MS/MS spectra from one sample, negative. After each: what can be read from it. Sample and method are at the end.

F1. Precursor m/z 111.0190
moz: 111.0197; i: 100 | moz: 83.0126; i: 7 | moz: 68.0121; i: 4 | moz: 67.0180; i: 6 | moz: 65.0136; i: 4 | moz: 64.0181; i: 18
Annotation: The ion is C4H3N2O2-. Observed at 402 s. Energy setting: 40.

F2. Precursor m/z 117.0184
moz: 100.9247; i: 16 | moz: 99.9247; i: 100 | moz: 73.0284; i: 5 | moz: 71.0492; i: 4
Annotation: The ion is C4H5O4-. The spectrum may be mixed. Observed at 402 s. Energy setting: 40.

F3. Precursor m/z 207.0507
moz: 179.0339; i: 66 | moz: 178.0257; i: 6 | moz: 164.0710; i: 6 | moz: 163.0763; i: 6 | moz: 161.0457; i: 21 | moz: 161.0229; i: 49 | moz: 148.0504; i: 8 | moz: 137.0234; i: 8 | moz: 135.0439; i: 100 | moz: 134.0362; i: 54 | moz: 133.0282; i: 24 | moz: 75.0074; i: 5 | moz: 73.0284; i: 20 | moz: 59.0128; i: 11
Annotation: Tentative composition C7H11O7-. This ion alone may not settle the call. The spectrum may be mixed. Observed at 401 s. Energy setting: 40.

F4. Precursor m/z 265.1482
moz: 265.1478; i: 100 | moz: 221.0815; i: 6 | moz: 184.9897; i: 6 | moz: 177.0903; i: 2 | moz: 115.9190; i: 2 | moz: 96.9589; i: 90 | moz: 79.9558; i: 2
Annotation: Likely Dodecyl sulfate, CCCCCCCCCCCCOS(=O)(=O)O or a close isomer (C12H26O4S, [M-H]-). Class: Organic sulfuric acids and derivatives. Observed at 402 s. Energy setting: 40.
Peaks: 96.9589 HO4S- loss of C12H24; 221.0815 C9H17O4S- loss of C3H8; 265.1478 C12H25O4S- (precursor)
Possible structures for C12H26O4S [M-H]- (probability): Dodecyl sulfate, CCCCCCCCCCCCOS(=O)(=O)O, p=78%; something else, p=22%

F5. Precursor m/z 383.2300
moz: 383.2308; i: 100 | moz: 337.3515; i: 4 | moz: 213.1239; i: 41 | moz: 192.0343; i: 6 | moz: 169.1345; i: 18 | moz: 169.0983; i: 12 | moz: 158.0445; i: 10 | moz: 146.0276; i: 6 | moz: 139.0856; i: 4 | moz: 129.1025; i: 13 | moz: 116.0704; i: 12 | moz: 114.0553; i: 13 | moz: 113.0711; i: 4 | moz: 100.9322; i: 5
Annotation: By mass alone: 169.1345 C9H17N2O-, 116.0704 C5H10NO2-, 114.0553 C5H8NO2-, 113.0711 C5H9N2O-. No formula scored well. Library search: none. Observed at 402 s. Energy setting: 40.

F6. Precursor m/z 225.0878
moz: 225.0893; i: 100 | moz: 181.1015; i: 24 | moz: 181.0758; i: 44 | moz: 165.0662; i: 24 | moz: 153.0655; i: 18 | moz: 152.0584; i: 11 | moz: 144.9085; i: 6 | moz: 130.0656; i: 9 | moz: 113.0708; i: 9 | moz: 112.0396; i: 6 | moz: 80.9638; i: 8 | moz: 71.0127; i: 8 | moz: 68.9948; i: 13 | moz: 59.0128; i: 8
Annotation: Losses from the precursor: C2H4O2 to 165.0662. By mass alone: 113.0708 C5H9N2O-, 112.0396 C5H6NO2-, 71.0127 C3H3O2-, 59.0128 C2H3O2-. No formula scored well. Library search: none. Observed at 402 s. Energy setting: 40.

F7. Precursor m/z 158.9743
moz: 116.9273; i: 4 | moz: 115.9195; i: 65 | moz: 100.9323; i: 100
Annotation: Reads as inorganic or metal-containing ion. Observed at 403 s. Energy setting: 40.

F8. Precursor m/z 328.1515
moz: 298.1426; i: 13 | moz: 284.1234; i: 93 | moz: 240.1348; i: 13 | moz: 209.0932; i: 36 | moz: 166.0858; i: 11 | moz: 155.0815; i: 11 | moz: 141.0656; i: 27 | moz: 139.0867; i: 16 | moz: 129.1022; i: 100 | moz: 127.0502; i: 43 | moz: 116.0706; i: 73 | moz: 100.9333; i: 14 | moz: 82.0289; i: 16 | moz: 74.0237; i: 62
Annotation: Likely formula C14H23N3O6 ([M-H]-, ion C14H22N3O6-). Observed at 401 s. Energy setting: 40.
Peaks: 74.0237 C2H4NO2-; 82.0289 C4H4NO-; 116.0706 C5H10NO2-; 127.0502 C5H7N2O2-; 129.1022 C6H13N2O- loss of C8H9NO5; 139.0867 C7H11N2O- loss of C7H11NO5; 141.0656 C6H9N2O2- loss of C8H13NO4; 155.0815 C7H11N2O2- loss of C7H11NO4; 166.0858 C9H12NO2- loss of C5H10N2O4; 284.1234 C12H18N3O5- loss of C2H4O
Possible structures (probability): CC(C)C(NC(=O)C1CCC(=O)N1)C(=O)NC(C(=O)O)C(C)O as [M-H]- (in silico), p=7%; Glu-Val-Thr, CC(C)C(NC(=O)C(N)CCC(=O)O)C(=O)NC(C(=O)O)C(C)O as [M-H-H2O]-, p=5%; something else, p=88%

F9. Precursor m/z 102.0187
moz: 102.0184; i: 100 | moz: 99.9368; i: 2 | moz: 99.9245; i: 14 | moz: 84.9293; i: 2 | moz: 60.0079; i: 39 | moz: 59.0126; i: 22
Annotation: Tentative composition C3H4NO3-. The spectrum may be mixed. Observed at 401 s. Energy setting: 40.
Peaks: 59.0126 C2H3O2- loss of HNCO; 60.0079 CH2NO2- loss of C2H2O; 102.0184 C3H4NO3- (precursor)

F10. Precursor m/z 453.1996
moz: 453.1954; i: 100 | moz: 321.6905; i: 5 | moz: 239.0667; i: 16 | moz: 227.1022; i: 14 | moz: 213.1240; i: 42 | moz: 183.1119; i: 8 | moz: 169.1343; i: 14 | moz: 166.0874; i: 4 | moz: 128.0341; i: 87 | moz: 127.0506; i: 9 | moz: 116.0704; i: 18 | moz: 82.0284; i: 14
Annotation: Probably not a sample metabolite as such: magnesium adduct ion, MgC18H36NO8Cl-. Observed at 403 s. Energy setting: 40.

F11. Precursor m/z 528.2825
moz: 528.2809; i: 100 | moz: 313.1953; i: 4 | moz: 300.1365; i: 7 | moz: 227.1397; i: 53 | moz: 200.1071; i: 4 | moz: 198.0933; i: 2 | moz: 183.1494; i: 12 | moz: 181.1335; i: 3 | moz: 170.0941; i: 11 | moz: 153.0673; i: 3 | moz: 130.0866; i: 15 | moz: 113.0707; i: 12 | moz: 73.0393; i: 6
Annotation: [M-H]- of C27H39N5O6; a weak lead is CCC(C)C(NC(=O)C1CCCN1C(=O)C(Cc1ccccc1)NC(=O)C1CCCN1C(=O)CN)C(=O)O or something close to it. Class: Polypeptides. Observed at 400 s. Energy setting: 40.
Peaks: 73.0393 C2H5N2O-; 113.0707 C5H9N2O-; 130.0866 C6H12NO2-; 181.1335 C10H17N2O-; 183.1494 C10H19N2O-; 200.1071 C13H14NO-; 227.1397 C11H19N2O3-; 313.1953 C24H25-; 528.2809 C27H38N5O6- (precursor)
Possible structures for C27H39N5O6 [M-H]- (probability): CC(C)CC(NC(=O)C1CCCN1C(=O)C(Cc1ccccc1)NC(=O)C1CCCN1C(=O)CN)C(=O)O, p=16%; CCC(C)C(NC(=O)C1CCCN1C(=O)C(Cc1ccccc1)NC(=O)C1CCCN1C(=O)CN)C(=O)O, p=8%; something else, p=76%

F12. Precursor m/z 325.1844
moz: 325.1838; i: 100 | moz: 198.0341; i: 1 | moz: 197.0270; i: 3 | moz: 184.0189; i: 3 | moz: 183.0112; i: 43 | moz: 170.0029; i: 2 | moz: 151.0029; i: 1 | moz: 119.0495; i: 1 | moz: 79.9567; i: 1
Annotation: [M-H]- of C18H30O3S; a weak lead is 4-dodecan-6-ylbenzenesulfonic acid, CCCCCCC(CCCCC)c1ccc(S(=O)(=O)O)cc1 or something close to it. Class: Benzene and substituted derivatives. Observed at 400 s. Energy setting: 40.
Peaks: 183.0112 C8H7O3S- loss of C10H22; 197.0270 C9H9O3S- loss of C9H20; 325.1838 C18H29O3S- (precursor)
Possible structures for C18H30O3S [M-H]- (probability): 4-dodecan-3-ylbenzenesulfonic acid, CCCCCCCCCC(CC)c1ccc(S(=O)(=O)O)cc1, p=30%; 4-dodecan-2-ylbenzenesulfonic acid, CCCCCCCCCCC(C)c1ccc(S(=O)(=O)O)cc1, p=9%; 4-dodecan-6-ylbenzenesulfonic acid, CCCCCCC(CCCCC)c1ccc(S(=O)(=O)O)cc1, p=3%; 4-(4,6,8-trimethylnonan-3-yl)benzenesulfonic acid, CCC(c1ccc(S(=O)(=O)O)cc1)C(C)CC(C)CC(C)C, p=3%; something else, p=55%

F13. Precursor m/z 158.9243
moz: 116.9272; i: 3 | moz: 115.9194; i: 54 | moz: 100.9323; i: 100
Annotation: Reads as inorganic or metal-containing ion. The spectrum may be mixed. Observed at 402 s. Energy setting: 40.

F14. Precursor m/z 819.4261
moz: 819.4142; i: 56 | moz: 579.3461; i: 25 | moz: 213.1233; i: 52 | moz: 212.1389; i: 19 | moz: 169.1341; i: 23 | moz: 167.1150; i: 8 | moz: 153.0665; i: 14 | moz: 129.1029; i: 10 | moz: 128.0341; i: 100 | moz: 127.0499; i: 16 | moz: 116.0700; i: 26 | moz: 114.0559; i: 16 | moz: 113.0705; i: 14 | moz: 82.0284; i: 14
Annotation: Likely formula C38H60N8O12 ([M-H]-, ion C38H59N8O12-). Class: Polypeptides. Observed at 403 s. Energy setting: 40.
Peaks: 82.0284 C4H4NO-; 113.0705 C5H9N2O-; 114.0559 C5H8NO2-; 116.0700 C5H10NO2-; 127.0499 C5H7N2O2-; 128.0341 C5H6NO3-; 129.1029 C6H13N2O-; 153.0665 C7H9N2O2-; 169.1341 C9H17N2O-; 212.1389 C10H18N3O2-; 213.1233 C10H17N2O3-; 819.4142 C38H59N8O12- (precursor)

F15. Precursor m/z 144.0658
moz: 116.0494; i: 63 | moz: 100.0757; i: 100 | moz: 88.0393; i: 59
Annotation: Likely formula C6H11NO3 ([M-H]-, ion C6H10NO3-). The spectrum may be mixed. Observed at 400 s. Energy setting: 40.
Peaks: 88.0393 C3H6NO2- loss of C3H4O; 100.0757 C5H10NO- loss of CO2

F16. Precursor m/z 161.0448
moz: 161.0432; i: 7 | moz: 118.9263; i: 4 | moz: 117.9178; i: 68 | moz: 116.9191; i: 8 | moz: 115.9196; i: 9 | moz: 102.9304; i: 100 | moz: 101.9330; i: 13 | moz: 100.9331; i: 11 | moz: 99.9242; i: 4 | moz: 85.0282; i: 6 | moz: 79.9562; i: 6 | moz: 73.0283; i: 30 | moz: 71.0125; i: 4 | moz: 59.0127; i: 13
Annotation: Tentative composition C6H9O5-. Much of the strong signal is not assigned to this ion. The spectrum may be mixed. Observed at 400 s. Energy setting: 40.

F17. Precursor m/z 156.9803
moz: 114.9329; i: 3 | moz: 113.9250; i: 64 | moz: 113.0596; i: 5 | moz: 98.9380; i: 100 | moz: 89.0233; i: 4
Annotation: Reads as inorganic or metal-containing ion. Observed at 401 s. Energy setting: 40.

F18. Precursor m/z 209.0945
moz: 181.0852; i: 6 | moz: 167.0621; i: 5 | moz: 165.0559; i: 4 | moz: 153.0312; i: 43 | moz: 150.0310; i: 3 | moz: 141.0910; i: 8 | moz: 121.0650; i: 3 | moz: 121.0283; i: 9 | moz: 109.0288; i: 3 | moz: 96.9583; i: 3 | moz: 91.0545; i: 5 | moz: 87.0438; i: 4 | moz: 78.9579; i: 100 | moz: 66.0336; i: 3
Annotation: Losses from the precursor: C4H8 to 153.0312. Tentative formulas, best first: C8H18O4P- 0.73. Top candidate: [M-H]- of C8H19O4P. If C8H18O4P-: main product ions: 153.0312 C4H10O4P-, 91.0545 C7H7-, 78.9579 O3P-. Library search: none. Observed at 402 s. Energy setting: 40.

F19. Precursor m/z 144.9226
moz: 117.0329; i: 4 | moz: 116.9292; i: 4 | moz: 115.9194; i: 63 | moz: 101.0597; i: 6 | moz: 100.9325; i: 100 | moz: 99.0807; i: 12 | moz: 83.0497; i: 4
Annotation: Reads as inorganic or metal-containing ion. Observed at 400 s. Energy setting: 40.

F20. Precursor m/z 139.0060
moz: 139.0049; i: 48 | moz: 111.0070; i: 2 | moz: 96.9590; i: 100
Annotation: Likely formula C3H8O4S ([M-H]-, ion C3H7O4S-). Observed at 400 s. Energy setting: 40.
Peaks: 96.9590 HO4S- loss of C3H6; 139.0049 C3H7O4S- (precursor)

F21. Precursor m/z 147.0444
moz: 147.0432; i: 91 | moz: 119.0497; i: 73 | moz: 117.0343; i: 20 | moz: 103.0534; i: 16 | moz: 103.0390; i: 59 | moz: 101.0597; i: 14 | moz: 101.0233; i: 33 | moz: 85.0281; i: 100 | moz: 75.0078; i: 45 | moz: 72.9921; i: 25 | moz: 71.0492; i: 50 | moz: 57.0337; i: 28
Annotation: The ion is C9H7O2-. May be an in-source fragment. The spectrum may be mixed. Observed at 401 s. Energy setting: 40.

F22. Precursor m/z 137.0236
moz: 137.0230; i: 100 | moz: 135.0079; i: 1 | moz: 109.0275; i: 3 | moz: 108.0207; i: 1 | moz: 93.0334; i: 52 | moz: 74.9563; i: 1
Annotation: [M-H]- of C7H6O3; best candidate, uncertain: Salicylic acid, O=C(O)c1ccccc1O. Observed at 401 s. Energy setting: 40.
Peaks: 93.0334 C6H5O- loss of CO2; 109.0275 C6H5O2- loss of CO; 137.0230 C7H5O3- (precursor)
Possible structures for C7H6O3 [M-H]- (probability): Salicylic acid, O=C(O)c1ccccc1O, p=52%; 4-Hydroxybenzoic acid, O=C(O)c1ccc(O)cc1, p=14%; O=C(O)C1=CC(=CO)C=C1, p=7%; 3-hydroxybenzoic acid, O=C(O)c1cccc(O)c1, p=6%; something else, p=21%

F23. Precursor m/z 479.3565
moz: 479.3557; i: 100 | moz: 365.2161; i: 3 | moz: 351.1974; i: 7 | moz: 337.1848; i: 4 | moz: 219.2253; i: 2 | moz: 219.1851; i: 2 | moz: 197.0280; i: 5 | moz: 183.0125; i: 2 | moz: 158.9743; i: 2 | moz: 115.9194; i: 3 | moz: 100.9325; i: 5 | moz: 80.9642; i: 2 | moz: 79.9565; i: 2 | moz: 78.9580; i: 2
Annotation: Tentative composition C29H51O3S-. Observed at 403 s. Energy setting: 40.

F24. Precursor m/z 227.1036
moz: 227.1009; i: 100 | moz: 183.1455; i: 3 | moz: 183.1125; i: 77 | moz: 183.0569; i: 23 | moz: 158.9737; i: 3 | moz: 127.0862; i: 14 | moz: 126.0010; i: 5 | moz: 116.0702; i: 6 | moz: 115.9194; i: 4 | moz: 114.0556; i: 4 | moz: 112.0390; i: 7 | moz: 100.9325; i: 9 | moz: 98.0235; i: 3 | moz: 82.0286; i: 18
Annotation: Likely Pyroglutamylvaline, CC(C)C(NC(=O)C1CCC(=O)N1)C(=O)O or a close isomer (C10H16N2O4, [M-H]-). Class: Carboxylic acids and derivatives. Observed at 400 s. Energy setting: 40.
Peaks: 82.0286 C4H4NO- loss of C6H11NO3; 98.0235 C4H4NO2- loss of C6H11NO2; 112.0390 C5H6NO2- loss of C5H9NO2; 114.0556 C5H8NO2- loss of C5H7NO2; 116.0702 C5H10NO2- loss of C5H5NO2; 127.0862 C6H11N2O- loss of C4H4O3; 183.1125 C9H15N2O2- loss of CO2; 227.1009 C10H15N2O4- (precursor)
Possible structures for C10H16N2O4 [M-H]- (probability): Pyroglutamylvaline, CC(C)C(NC(=O)C1CCC(=O)N1)C(=O)O, p=74%; 2-[(5-oxopyrrolidine-2-carbonyl)amino]pentanoic acid, CCCC(NC(=O)C1CCC(=O)N1)C(=O)O, p=4%; something else, p=22%

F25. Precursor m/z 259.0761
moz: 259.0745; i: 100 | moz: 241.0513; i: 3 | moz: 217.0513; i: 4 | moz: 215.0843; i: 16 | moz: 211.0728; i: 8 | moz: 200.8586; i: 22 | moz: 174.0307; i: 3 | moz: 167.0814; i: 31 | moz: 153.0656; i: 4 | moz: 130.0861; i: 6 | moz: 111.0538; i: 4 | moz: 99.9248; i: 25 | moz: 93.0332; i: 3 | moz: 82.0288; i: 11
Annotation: Tentative composition C10H15N2O4S-. Observed at 403 s. Energy setting: 40.
Peaks: 82.0288 C4H4NO- loss of C6H11NO3S; 93.0332 C6H5O- loss of C4H10N2O3S; 130.0861 C6H12NO2- loss of C4H3NO2S; 153.0656 C7H9N2O2- loss of C3H6O2S; 167.0814 C8H11N2O2- loss of C2H4O2S; 215.0843 C9H15N2O2S- loss of CO2; 217.0513 C9H13O4S- loss of CH2N2; 259.0745 C10H15N2O4S- (precursor)

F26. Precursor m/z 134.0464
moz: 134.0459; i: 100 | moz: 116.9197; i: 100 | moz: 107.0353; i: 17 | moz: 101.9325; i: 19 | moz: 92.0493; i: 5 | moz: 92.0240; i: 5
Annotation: The ion is C5H4N5-. The spectrum may be mixed. Observed at 403 s. Energy setting: 40.

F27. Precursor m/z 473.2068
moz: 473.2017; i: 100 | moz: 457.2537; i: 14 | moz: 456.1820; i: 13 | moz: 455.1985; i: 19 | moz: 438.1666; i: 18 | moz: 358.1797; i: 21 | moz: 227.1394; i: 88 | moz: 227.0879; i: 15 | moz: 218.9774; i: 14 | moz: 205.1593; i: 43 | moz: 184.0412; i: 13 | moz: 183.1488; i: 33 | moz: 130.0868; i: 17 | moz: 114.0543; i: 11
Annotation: Probably not a sample metabolite as such: magnesium adduct ion, MgC18H33N4O9-. Observed at 400 s. Energy setting: 40.

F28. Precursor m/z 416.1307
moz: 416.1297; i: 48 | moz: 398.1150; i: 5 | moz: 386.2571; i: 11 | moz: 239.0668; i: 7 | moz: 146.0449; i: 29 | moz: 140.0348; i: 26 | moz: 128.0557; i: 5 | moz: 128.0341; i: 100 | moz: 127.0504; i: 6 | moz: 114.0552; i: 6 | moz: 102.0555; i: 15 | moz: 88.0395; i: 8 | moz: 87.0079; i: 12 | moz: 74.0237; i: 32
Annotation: Likely formula C16H23N3O10 ([M-H]-, ion C16H22N3O10-). Observed at 400 s. Energy setting: 40.
Peaks: 74.0237 C2H4NO2-; 87.0079 C3H3O3-; 88.0395 C3H6NO2-; 102.0555 C4H8NO2-; 114.0552 C5H8NO2-; 127.0504 C5H7N2O2-; 128.0341 C5H6NO3-; 140.0348 C6H6NO3-; 146.0449 C5H8NO4-; 239.0668 C10H11N2O5- loss of C6H11NO5; 398.1150 C16H20N3O9- loss of H2O; 416.1297 C16H22N3O10- (precursor)

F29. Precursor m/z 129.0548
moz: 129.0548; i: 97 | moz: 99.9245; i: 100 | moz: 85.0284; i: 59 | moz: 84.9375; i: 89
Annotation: Tentative composition C6H9O3-. This ion alone may not settle the call. Observed at 401 s. Energy setting: 40.
